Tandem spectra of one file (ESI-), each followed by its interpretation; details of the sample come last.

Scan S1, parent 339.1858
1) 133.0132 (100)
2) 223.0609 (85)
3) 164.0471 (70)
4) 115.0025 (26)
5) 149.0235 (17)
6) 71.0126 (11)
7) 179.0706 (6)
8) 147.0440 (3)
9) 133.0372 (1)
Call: Formula candidates: C15H31O6S-, score 0.41. Low-mass fragments fit 115.0025 C4H3O4-, 71.0126 C3H3O2-. The spectrum may be mixed. RT 5.5 min. Collision energy 30.

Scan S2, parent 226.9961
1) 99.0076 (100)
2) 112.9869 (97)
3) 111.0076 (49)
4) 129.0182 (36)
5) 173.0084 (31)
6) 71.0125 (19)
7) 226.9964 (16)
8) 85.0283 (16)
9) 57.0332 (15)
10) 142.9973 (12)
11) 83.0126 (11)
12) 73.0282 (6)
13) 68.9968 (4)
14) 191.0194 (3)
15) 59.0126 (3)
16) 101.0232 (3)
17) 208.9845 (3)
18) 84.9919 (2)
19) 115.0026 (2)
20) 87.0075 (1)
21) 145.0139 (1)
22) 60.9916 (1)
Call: Peaks explained: 112.9869 C4HO4-, 99.0076 C4H3O3-. C6H8ClO7-; most likely C6H9ClO7 as [M-H]-. No structure assigned. RT 5.6 min. Collision energy 30.
Candidates, with the chance of each: 0.08 O=C1OC(C(O)CO)C2(O)OC12O as [M+Cl]-; 0.07 5-[(1S)-1,2-dihydroxyethyl]-4-hydroperoxyoxolane-2,3-dione, O=C1OC(C(O)CO)C(OO)C1=O as [M+Cl]-; 0.06 5-[(1S)-1,2-dihydroxyethyl]-3,3-dihydroxyoxolane-2,4-dione, O=C1OC(C(O)CO)C(=O)C1(O)O as [M+Cl]-; 0.04 O=C(O)C(O)C(O)C(Cl)C(O)C(=O)O as [M-H]- (in silico); 0.75 something else

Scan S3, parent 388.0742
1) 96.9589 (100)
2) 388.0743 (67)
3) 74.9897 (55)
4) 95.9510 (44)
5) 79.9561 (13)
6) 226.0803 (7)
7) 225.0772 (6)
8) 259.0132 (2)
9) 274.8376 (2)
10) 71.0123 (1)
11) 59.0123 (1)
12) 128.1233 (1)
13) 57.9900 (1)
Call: Formula candidates: C15H19ClN3O5S-, score 0.09. RT 5.6 min. Collision energy 30.

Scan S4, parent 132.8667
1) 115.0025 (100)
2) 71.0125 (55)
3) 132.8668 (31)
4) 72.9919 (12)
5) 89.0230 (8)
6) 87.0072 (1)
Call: Unknown. The spectrum may be mixed. RT 5.6 min. Collision energy 30.

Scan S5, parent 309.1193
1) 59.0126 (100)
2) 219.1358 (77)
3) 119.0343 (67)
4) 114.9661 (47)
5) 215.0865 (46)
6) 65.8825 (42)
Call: Tentative composition C12H21O9-. This scan alone may not settle the call. Much of the strong signal is not assigned to this ion. RT 5.6 min. Collision energy 30.

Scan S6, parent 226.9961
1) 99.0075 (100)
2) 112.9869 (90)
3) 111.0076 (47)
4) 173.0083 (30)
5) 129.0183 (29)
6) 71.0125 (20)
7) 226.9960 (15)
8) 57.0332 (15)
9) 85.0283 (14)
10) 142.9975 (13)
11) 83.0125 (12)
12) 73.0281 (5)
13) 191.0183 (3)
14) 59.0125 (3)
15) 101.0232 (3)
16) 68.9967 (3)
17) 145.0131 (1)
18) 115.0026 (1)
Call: Fragments: 112.9869 C4HO4-, 99.0075 C4H3O3-. C6H8ClO7-; most likely C6H9ClO7 as [M-H]-. No structure assigned. RT 5.6 min. Collision energy 30.
Candidates, with the chance of each: 0.08 O=C1OC(C(O)CO)C2(O)OC12O as [M+Cl]-; 0.07 5-[(1S)-1,2-dihydroxyethyl]-4-hydroperoxyoxolane-2,3-dione, O=C1OC(C(O)CO)C(OO)C1=O as [M+Cl]-; 0.06 5-[(1S)-1,2-dihydroxyethyl]-3,3-dihydroxyoxolane-2,4-dione, O=C1OC(C(O)CO)C(=O)C1(O)O as [M+Cl]-; 0.04 O=C(O)C(O)C(O)C(Cl)C(O)C(=O)O as [M-H]- (in silico); 0.75 something else

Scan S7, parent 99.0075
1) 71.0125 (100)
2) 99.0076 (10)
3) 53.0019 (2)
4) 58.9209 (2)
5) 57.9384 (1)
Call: Tentative composition C4H3O3-. RT 5.6 min. Collision energy 30.

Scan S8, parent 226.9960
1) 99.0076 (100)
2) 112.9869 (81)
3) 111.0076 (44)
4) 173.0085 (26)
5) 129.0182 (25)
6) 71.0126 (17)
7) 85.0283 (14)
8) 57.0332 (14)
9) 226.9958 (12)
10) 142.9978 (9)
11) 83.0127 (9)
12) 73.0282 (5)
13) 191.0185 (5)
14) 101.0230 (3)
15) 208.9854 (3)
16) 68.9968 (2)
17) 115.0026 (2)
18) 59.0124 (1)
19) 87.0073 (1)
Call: Assigned ions: 112.9869 C4HO4-, 99.0076 C4H3O3-. C6H8ClO7-; most likely C6H9ClO7 as [M-H]-. No structure assigned. RT 5.7 min. Collision energy 30.
Candidates, with the chance of each: 0.08 O=C1OC(C(O)CO)C2(O)OC12O as [M+Cl]-; 0.07 5-[(1S)-1,2-dihydroxyethyl]-4-hydroperoxyoxolane-2,3-dione, O=C1OC(C(O)CO)C(OO)C1=O as [M+Cl]-; 0.06 5-[(1S)-1,2-dihydroxyethyl]-3,3-dihydroxyoxolane-2,4-dione, O=C1OC(C(O)CO)C(=O)C1(O)O as [M+Cl]-; 0.04 O=C(O)C(O)C(O)C(Cl)C(O)C(=O)O as [M-H]- (in silico); 0.75 something else

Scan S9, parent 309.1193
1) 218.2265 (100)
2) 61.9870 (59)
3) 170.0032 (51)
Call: Tentative composition C12H21O9-. This scan alone may not settle the call. Much of the strong signal is not assigned to this ion. RT 5.7 min. Collision energy 30.

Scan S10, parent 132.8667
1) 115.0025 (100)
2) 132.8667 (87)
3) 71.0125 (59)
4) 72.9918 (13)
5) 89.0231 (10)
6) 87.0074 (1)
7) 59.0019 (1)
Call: Unassigned. The spectrum may be mixed. RT 5.7 min. Collision energy 30.

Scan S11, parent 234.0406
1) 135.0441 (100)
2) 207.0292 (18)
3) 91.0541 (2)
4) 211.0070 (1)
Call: Fragments: 207.0292 C10H7O5-, 135.0441 C8H7O2-. Tentative composition C11H8NO5-. RT 5.7 min. Collision energy 30.

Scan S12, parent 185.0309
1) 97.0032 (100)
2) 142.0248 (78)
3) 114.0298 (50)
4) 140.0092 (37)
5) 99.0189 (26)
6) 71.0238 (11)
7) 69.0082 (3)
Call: Fragment formulas: 142.0248 C4H4N3O3-, 114.0298 C3H4N3O2-, 97.0032 C3HN2O2-. Tentative composition C5H5N4O4-. RT 5.7 min. Collision energy 30.

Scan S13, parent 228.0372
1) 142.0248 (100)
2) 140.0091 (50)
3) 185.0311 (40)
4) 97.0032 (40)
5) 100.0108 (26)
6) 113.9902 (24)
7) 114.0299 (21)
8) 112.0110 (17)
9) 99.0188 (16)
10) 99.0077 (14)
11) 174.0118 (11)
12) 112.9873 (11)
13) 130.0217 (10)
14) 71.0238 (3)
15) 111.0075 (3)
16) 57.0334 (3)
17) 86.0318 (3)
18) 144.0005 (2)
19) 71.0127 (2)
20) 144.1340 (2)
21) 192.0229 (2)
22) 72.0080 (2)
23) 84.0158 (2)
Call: Fragments: 185.0311 C5H5N4O4-, 142.0248 C4H4N3O3-, 140.0091 C4H2N3O3-, 97.0032 C3HN2O2-. Tentative composition C6H6N5O5-. RT 5.7 min. Collision energy 30.

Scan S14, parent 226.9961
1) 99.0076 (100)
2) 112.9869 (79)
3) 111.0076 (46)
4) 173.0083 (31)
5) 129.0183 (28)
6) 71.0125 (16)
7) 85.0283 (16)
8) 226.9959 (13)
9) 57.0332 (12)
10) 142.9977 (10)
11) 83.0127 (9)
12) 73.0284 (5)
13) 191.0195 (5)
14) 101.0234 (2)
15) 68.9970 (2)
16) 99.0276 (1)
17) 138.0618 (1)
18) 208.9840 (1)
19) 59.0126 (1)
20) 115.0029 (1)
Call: Fragments: 173.0083 C6H5O6-, 112.9869 C4HO4-, 111.0076 C5H3O3-, 99.0076 C4H3O3-. C6H8ClO7-; most likely C6H9ClO7 as [M-H]-. No structure assigned. RT 5.7 min. Collision energy 30.
Candidates, with the chance of each: 0.08 O=C1OC(C(O)CO)C2(O)OC12O as [M+Cl]-; 0.07 5-[(1S)-1,2-dihydroxyethyl]-4-hydroperoxyoxolane-2,3-dione, O=C1OC(C(O)CO)C(OO)C1=O as [M+Cl]-; 0.06 5-[(1S)-1,2-dihydroxyethyl]-3,3-dihydroxyoxolane-2,4-dione, O=C1OC(C(O)CO)C(=O)C1(O)O as [M+Cl]-; 0.04 O=C(O)C(O)C(O)C(Cl)C(O)C(=O)O as [M-H]- (in silico); 0.75 something else

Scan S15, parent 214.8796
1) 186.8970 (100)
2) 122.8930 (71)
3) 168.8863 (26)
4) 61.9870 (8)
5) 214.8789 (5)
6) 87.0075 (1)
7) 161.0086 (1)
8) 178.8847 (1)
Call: Reads as inorganic or metal-containing ion. RT 5.7 min. Collision energy 30.

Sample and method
Organism: Arabidopsis thaliana
MS platform: Thermo Q Exactive HF hybrid Orbitrap
Material: plant tissue
Method: HILIC amide, negative mode
Title: Arabidopsis Nit1 knockout metabolomics
Accession: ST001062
